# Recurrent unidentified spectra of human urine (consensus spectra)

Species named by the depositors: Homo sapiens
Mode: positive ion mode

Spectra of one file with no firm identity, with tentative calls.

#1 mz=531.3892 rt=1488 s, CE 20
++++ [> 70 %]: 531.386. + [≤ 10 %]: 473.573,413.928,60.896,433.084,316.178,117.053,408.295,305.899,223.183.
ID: Tentative composition C27H56NaO8+. Another ion of the same compound would help confirm this.

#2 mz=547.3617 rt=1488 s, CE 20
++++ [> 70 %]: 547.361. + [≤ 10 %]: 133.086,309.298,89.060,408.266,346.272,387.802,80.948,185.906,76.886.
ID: Composition C27H56KO8+; not identified further. Another ion of the same compound would help confirm this.

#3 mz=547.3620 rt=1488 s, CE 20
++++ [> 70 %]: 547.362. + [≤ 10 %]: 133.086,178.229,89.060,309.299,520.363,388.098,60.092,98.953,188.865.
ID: Composition C27H56KO8+; not identified further. Another ion of the same compound would help confirm this.

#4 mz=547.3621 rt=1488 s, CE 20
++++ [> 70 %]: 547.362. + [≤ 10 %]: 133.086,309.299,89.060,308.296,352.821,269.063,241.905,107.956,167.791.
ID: Composition C27H56KO8+; not identified further. Another ion of the same compound would help confirm this.

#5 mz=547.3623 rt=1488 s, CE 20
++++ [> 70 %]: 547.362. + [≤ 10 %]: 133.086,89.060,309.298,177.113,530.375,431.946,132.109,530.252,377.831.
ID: Tentative composition C27H56KO8+. Another ion of the same compound would help confirm this.

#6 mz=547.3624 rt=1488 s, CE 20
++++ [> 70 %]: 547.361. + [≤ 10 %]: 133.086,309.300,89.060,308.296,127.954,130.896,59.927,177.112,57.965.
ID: Tentative composition C27H56KO8+. Another ion of the same compound would help confirm this.

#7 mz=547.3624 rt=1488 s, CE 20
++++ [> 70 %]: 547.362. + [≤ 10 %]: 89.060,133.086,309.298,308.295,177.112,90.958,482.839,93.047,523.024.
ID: Tentative composition C27H56KO8+. Another ion of the same compound would help confirm this.

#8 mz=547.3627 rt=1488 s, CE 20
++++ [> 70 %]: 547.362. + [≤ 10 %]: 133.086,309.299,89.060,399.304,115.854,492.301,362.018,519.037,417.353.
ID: Tentative composition C27H56KO8+. Another ion of the same compound would help confirm this.

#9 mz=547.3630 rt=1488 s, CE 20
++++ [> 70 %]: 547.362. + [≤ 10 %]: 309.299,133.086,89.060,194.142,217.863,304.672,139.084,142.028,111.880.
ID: Tentative composition C27H56KO8+. Another ion of the same compound would help confirm this.

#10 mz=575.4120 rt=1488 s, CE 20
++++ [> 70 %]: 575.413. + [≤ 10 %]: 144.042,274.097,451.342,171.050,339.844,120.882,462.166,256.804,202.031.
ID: Composition C29H60NaO9+; not identified further. Another ion of the same compound would help confirm this.

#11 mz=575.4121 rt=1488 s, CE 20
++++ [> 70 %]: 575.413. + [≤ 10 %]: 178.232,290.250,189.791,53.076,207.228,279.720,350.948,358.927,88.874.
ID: Tentative composition C29H60NaO9+. Another ion of the same compound would help confirm this.

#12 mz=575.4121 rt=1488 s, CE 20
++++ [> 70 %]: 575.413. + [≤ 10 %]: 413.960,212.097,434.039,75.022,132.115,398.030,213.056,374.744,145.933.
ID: Composition C29H60NaO9+; not identified further. Another ion of the same compound would help confirm this.

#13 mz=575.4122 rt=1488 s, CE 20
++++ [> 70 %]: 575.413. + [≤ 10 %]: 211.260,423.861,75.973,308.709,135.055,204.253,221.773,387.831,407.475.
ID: Tentative composition C29H60NaO9+. Another ion of the same compound would help confirm this.

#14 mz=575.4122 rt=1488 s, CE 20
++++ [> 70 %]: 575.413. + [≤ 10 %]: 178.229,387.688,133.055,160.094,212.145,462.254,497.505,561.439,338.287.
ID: Tentative composition C29H60NaO9+. Another ion of the same compound would help confirm this.

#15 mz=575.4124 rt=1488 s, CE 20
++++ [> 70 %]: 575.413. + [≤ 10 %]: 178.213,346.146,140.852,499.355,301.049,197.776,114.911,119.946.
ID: Tentative composition C29H60NaO9+. Another ion of the same compound would help confirm this.

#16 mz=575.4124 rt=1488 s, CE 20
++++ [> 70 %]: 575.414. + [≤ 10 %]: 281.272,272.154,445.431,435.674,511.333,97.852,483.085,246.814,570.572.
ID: Tentative composition C29H60NaO9+. Another ion of the same compound would help confirm this.

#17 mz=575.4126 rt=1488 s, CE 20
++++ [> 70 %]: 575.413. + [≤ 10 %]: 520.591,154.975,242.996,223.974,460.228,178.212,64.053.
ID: Tentative composition C29H60NaO9+. Another ion of the same compound would help confirm this.

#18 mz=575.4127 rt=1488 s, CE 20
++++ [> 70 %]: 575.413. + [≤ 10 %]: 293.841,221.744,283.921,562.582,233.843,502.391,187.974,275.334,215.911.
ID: Tentative composition C29H60NaO9+. Another ion of the same compound would help confirm this.

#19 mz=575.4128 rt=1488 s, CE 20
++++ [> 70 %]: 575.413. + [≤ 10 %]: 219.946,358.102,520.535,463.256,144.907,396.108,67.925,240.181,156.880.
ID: Composition C29H60NaO9+; not identified further. Another ion of the same compound would help confirm this.

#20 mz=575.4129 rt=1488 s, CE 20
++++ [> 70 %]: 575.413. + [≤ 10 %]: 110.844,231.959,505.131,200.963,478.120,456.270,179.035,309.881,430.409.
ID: Tentative composition C29H60NaO9+. Another ion of the same compound would help confirm this.

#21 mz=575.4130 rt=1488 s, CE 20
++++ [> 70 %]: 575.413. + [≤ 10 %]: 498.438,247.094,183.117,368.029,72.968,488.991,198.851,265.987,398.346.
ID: Tentative composition C29H60NaO9+. Another ion of the same compound would help confirm this.

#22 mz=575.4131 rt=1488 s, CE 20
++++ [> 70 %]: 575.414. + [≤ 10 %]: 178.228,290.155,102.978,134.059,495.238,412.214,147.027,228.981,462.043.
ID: Tentative composition C29H60NaO9+. Another ion of the same compound would help confirm this.

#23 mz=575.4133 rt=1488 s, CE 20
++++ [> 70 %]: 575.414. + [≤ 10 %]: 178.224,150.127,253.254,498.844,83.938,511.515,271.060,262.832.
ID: Tentative composition C29H60NaO9+. Another ion of the same compound would help confirm this.

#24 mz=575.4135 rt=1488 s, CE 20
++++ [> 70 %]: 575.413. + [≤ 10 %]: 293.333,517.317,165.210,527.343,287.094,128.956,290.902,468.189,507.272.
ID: Tentative composition C29H60NaO9+. Another ion of the same compound would help confirm this.

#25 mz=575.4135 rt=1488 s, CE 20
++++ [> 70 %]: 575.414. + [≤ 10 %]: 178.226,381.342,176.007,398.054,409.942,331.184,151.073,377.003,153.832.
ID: Composition C29H60NaO9+; not identified further. Another ion of the same compound would help confirm this.

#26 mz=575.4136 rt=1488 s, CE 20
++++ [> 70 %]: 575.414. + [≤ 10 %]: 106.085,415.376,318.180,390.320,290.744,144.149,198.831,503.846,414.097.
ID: Tentative composition C29H60NaO9+. Another ion of the same compound would help confirm this.

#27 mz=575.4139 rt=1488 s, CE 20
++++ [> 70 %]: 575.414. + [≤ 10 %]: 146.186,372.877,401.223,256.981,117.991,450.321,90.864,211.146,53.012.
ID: Tentative composition C29H60NaO9+. Another ion of the same compound would help confirm this.

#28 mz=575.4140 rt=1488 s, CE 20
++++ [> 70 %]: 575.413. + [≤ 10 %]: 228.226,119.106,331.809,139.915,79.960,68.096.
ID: Tentative composition C29H60NaO9+. Another ion of the same compound would help confirm this.

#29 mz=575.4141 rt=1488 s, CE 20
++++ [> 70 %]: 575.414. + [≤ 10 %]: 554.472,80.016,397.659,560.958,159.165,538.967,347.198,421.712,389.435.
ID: Tentative composition C29H60NaO9+. Another ion of the same compound would help confirm this.

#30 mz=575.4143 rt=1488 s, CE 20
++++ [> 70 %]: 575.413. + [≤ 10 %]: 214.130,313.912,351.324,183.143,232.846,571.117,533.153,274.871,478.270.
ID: Tentative composition C29H60NaO9+. Another ion of the same compound would help confirm this.

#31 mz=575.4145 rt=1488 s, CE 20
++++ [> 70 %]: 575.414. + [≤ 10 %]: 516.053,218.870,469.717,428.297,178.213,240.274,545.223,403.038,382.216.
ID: Tentative composition C29H60NaO9+. Another ion of the same compound would help confirm this.

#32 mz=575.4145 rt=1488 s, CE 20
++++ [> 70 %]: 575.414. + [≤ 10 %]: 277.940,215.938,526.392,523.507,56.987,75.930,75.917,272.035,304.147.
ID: Tentative composition C29H60NaO9+. Another ion of the same compound would help confirm this.

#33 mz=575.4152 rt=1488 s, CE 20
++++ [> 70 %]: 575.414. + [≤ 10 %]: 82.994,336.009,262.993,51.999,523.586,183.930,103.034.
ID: Tentative composition C29H60NaO9+. Another ion of the same compound would help confirm this.

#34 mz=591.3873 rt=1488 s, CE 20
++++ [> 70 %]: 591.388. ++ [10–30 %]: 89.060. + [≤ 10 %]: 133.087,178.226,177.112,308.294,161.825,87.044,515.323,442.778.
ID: Composition C29H60KO9+; not identified further. Another ion of the same compound would help confirm this.
